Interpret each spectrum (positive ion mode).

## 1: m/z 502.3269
79.063 10.5
86.101 13.5
93.075 7.3
104.113 32.2
105.114 13.6
125.008 8.1
146.983 9.2 <C4H4O4P+>
155.015 13.4
161.002 7.5
180.121 7.7
186.080 8.0
313.272 30.0 <C19H37O3+>
443.254 100.0 <C21H41NaO6P+ (C3H9N lost)>
444.256 29.7
445.272 8.6
446.268 11.7
459.255 9.3
502.325 12.6 <C24H50NNaO6P+ precursor>
Assignment: A weak lead: LPC O-16:1, C24H50NO6P, [M+Na]+. RT 421 s.

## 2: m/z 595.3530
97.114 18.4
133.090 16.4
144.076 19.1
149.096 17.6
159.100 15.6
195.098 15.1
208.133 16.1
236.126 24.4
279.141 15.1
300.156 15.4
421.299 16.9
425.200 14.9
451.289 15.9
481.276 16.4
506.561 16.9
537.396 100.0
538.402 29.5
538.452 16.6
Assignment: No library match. No formula scored well. Small ions: 144.076 C5H10N3O2+. RT 586 s.

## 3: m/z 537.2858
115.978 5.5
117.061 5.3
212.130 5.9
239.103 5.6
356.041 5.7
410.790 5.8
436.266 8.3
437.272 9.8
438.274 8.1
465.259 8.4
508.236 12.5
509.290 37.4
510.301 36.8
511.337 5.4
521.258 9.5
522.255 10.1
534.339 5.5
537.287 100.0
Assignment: Best ion formula, uncertain: C33H37N4O3+. RT 516 s.

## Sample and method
Species: Mus musculus
Mass spectrometer: maXis
Run details: genotype: specific pathogen free; health: healthy; sex: female; method: extraction methanol-water (1:1); C18 positive ESI; extract: methanol-water (1:1)
Study: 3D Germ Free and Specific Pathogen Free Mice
